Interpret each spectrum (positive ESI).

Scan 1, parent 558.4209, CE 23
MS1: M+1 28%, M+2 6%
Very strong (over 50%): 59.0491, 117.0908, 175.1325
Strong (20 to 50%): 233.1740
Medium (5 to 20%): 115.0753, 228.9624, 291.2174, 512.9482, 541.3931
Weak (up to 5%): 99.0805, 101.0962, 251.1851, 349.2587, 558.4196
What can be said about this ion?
Likely PPG (9), CC(O)COC(C)COC(C)COC(C)COC(C)COC(C)COC(C)COC(C)COC(C)CO (C27H56O10, [M+NH4]+). Retention 2.1 min.
Peak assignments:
  558.4196: C27H60NO10+ precursor
  541.3931: C27H57O10+ (NH3 lost)
  291.2174: C15H31O5+
  233.1740: C12H25O4+
  175.1325: C9H19O3+
  117.0908: C6H13O2+
  115.0753: C6H11O2+
  59.0491: C3H7O+
Chance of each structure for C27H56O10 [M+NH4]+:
  PPG (9), CC(O)COC(C)COC(C)COC(C)COC(C)COC(C)COC(C)COC(C)COC(C)CO (86%)
  something else (14%)

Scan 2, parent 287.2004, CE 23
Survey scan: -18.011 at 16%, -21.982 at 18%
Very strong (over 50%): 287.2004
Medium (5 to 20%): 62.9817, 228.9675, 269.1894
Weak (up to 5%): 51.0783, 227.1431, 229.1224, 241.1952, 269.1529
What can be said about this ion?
Ion formula C19H27O2+; adduct and structure open. Retention 2.1 min.

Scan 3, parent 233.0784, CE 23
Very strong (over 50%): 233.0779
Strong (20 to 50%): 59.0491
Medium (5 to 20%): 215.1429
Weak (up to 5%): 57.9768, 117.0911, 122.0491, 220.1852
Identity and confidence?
No confident match or formula. The spectrum may be mixed. Retention 1.8 min.

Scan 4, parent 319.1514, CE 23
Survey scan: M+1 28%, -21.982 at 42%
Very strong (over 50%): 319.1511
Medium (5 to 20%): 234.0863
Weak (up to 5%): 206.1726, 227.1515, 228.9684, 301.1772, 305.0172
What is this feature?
Best ion formula, uncertain: C16H24NaO5+. This ion alone may not settle the call. Retention 2.1 min.

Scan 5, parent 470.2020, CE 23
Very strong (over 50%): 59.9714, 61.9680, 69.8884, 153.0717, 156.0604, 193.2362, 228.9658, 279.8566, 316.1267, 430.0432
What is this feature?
Best ion formula, uncertain: C22H32NO10+. This ion alone may not settle the call. Some main peaks are unassigned, so the spectrum may be mixed. The spectrum may be mixed. Retention 1.9 min.

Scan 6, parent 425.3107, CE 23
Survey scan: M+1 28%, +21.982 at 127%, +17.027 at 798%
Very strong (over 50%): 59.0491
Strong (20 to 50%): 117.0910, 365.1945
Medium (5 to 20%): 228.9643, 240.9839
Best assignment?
Likely PPG (7), CC(O)COC(C)COC(C)COC(C)COC(C)COC(C)COC(C)CO (C21H44O8, [M+H]+). Retention 1.8 min.
Peak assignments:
  117.0910: C6H13O2+
  59.0491: C3H7O+
Chance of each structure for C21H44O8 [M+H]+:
  PPG (7), CC(O)COC(C)COC(C)COC(C)COC(C)COC(C)COC(C)CO (90%)
  something else (10%)

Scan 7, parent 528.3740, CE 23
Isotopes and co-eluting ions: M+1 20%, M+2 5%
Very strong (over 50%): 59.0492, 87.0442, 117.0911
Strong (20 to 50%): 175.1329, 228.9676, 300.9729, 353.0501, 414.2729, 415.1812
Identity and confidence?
Likely formula C25H50O10 ([M+NH4]+, ion C25H54NO10+). Retention 2.0 min.
Peak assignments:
  175.1329: C9H19O3+
  117.0911: C6H13O2+
  87.0442: C4H7O2+
  59.0492: C3H7O+

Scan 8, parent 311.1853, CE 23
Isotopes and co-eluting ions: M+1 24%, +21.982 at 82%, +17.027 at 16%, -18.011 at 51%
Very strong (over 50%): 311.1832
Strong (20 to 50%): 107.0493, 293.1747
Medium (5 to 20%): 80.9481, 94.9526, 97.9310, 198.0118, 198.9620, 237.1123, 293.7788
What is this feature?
Best ion formula, uncertain: C17H27O5+. This ion alone may not settle the call. Retention 1.9 min.
Peak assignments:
  311.1832: C17H27O5+ precursor
  293.1747: C17H25O4+ (H2O lost)
  237.1123: C13H17O4+ (C4H10O lost)
  107.0493: C7H7O+

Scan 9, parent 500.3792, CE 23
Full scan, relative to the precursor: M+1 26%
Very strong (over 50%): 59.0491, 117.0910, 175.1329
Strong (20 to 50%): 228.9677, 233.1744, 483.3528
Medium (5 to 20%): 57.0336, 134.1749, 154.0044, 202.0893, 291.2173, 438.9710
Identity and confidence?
Tentatively PPG (8), CC(O)COC(C)COC(C)COC(C)COC(C)COC(C)COC(C)COC(C)CO (C24H50O9, [M+NH4]+). Retention 2.0 min.
Peak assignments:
  483.3528: C24H51O9+ (NH3 lost)
  233.1744: C12H25O4+
  175.1329: C9H19O3+
  117.0910: C6H13O2+
  59.0491: C3H7O+
  57.0336: C3H5O+
Chance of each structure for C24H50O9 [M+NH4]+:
  PPG (8), CC(O)COC(C)COC(C)COC(C)COC(C)COC(C)COC(C)COC(C)CO (69%)
  CC(O)COC(C)COC(C)COC(C)COCC(C)OCC(C)OCC(C)OCC(C)O (6%)
  something else (25%)

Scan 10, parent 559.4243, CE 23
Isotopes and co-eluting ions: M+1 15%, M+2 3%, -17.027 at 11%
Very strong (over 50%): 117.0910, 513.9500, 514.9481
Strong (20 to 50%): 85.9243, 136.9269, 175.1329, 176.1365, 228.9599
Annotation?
Ion formula C27H60NO10+; adduct and structure open. What was isolated is the M+1 isotope of that ion. Retention 2.1 min.

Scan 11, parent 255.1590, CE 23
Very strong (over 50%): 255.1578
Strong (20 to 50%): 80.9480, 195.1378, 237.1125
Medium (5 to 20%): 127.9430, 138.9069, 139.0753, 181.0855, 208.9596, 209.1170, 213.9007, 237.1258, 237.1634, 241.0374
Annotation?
Best ion formula, uncertain: C14H23O4+. The call may need more than this one scan. The spectrum may be mixed. Retention 2.0 min.

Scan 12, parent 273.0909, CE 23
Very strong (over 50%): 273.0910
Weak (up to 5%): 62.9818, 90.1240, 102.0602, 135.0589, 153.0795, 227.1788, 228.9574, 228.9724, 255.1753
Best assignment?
Best ion formula, uncertain: C19H13O2+. This scan alone may not settle the call. The spectrum may be mixed. Retention 2.1 min.

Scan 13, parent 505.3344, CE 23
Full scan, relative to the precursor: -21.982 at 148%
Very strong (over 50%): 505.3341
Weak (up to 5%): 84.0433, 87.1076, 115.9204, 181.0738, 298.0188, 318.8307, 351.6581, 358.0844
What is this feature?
Ion formula C24H50NaO9+; adduct and structure open. This ion alone may not settle the call. Retention 1.9 min.

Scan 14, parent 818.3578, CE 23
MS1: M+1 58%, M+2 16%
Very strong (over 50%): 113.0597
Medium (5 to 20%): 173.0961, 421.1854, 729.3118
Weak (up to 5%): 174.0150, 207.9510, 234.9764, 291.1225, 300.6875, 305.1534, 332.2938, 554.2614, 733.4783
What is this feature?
Best ion formula, uncertain: C41H56NO16+. Retention 2.0 min.
Peak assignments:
  729.3118: C38H49O14+ (C3H7NO2 lost)
  421.1854: C22H29O8+
  291.1225: C16H19O5+
  173.0961: C12H13O+
  113.0597: C6H9O2+

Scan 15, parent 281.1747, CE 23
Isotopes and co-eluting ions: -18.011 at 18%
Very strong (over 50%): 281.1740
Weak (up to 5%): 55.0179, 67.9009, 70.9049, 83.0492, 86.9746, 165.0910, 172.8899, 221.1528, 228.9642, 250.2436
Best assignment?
Best ion formula, uncertain: C16H25O4+. Retention 1.9 min.
Peak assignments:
  281.1740: C16H25O4+ precursor
  221.1528: C14H21O2+ (C2H4O2 lost)
  165.0910: C10H13O2+
  83.0492: C5H7O+
  55.0179: C3H3O+
Chance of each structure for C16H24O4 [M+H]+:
  CC(C)=CC(=O)OC1CCCCC1OC(=O)C=C(C)C (11%)
  something else (89%)

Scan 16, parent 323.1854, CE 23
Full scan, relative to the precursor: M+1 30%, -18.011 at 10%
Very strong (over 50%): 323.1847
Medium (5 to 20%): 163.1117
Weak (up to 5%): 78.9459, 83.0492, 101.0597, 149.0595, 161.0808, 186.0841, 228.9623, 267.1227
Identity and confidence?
Best ion formula, uncertain: C18H27O5+. Retention 2.0 min.
Peak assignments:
  323.1847: C18H27O5+ precursor
  267.1227: C14H19O5+ (C4H8 lost)
  163.1117: C11H15O+
  161.0808: C7H13O4+
  149.0595: C9H9O2+
  101.0597: C5H9O2+
  83.0492: C5H7O+

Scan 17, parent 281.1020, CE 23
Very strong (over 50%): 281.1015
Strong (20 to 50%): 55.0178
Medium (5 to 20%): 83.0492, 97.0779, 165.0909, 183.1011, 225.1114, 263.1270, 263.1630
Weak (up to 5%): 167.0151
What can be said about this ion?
Best ion formula, uncertain: C14H17O6+. The spectrum may be mixed. Retention 1.8 min.
Peak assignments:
  281.1015: C14H17O6+ precursor
  225.1114: C12H17O4+ (C2O2 lost)
  183.1011: C10H15O3+ (C4H2O3 lost)
  165.0909: C10H13O2+
  83.0492: C5H7O+
  55.0178: C3H3O+
Chance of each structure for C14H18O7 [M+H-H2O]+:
  pentaerythritol triacetate, C=CC(=O)OCC(CO)(COC(=O)C=C)COC(=O)C=C (15%)
  something else (85%)

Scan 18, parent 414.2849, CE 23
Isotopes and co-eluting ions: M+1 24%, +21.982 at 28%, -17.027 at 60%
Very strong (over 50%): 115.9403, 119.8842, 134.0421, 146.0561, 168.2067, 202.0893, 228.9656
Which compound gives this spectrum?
Best ion formula, uncertain: C22H40NO6+. This scan alone may not settle the call. Some main peaks are unassigned, so the spectrum may be mixed. Retention 2.0 min.

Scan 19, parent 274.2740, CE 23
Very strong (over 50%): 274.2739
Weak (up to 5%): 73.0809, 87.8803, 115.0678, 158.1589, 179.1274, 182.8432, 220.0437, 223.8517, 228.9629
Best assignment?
Best ion formula, uncertain: C16H36NO2+. The spectrum may be mixed. Retention 1.9 min.

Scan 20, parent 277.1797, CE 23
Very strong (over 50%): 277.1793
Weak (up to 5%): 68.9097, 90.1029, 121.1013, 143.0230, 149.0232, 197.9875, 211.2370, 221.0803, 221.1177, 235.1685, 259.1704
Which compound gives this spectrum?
Ion formula C17H25O3+; adduct and structure open. The spectrum may be mixed. Retention 2.1 min.

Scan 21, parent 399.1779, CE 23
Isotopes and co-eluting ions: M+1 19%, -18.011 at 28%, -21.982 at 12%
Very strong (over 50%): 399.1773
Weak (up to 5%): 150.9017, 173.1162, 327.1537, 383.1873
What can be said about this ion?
Best ion formula, uncertain: C21H28NaO6+. This scan alone may not settle the call. Retention 2.1 min.

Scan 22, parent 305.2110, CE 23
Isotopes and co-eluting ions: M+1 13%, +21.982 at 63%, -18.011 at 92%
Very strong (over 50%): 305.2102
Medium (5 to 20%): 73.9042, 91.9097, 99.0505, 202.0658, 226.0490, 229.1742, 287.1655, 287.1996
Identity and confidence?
Likely formula C19H28O3 ([M+H]+, ion C19H29O3+). Retention 2.1 min.

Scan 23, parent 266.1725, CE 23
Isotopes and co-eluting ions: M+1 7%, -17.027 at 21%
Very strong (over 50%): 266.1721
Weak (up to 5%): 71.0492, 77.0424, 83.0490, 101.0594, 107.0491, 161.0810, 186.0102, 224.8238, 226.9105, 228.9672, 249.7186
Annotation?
Unassigned. Retention 2.0 min.

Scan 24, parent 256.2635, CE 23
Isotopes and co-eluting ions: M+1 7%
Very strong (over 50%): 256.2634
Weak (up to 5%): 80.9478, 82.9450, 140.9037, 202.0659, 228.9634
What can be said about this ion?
Best ion formula, uncertain: C16H34NO+. Retention 2.0 min.

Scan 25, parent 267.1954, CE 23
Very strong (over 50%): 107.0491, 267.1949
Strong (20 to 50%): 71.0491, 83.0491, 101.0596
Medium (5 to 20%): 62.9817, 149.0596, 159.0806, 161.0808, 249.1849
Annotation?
Best ion formula, uncertain: C16H27O3+. The spectrum may be mixed. Retention 2.1 min.
Peak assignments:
  267.1949: C16H27O3+ precursor
  249.1849: C16H25O2+ (H2O lost)
  107.0491: C7H7O+
  101.0596: C5H9O2+
  83.0491: C5H7O+
  71.0491: C4H7O+

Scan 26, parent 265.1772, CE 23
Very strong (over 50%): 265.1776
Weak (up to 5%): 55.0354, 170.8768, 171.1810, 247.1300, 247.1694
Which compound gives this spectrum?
Best ion formula, uncertain: C14H26NaO3+. This ion alone may not settle the call. The spectrum may be mixed. Retention 1.9 min.

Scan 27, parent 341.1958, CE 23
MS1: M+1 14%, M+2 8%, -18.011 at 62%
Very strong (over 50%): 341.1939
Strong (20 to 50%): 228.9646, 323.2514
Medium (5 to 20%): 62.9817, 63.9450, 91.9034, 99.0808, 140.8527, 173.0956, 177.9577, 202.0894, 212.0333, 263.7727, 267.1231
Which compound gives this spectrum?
Best ion formula, uncertain: C18H29O6+. This scan alone may not settle the call. Retention 2.0 min.

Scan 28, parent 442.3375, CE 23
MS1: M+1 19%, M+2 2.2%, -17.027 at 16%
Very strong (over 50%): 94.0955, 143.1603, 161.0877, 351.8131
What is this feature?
Best ion formula, uncertain: C21H48NO8+. This scan alone may not settle the call. Retention 1.9 min.

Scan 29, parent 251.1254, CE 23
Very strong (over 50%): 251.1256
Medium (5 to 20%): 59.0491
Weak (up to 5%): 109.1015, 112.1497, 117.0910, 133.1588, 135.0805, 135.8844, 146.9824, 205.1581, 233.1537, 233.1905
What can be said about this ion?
Formula candidates: C12H20NaO4+ (46% of fragment height). The spectrum may be mixed. Retention 1.9 min.

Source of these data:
Organism or sample type: Homo sapiens
MS platform: Thermo Orbitrap Exploris 240
Time: 48 hours post infection
Strain: HFF-hTERT fibroblasts
Material: cultured fibroblast cells
Treatment: mock infection
Sample: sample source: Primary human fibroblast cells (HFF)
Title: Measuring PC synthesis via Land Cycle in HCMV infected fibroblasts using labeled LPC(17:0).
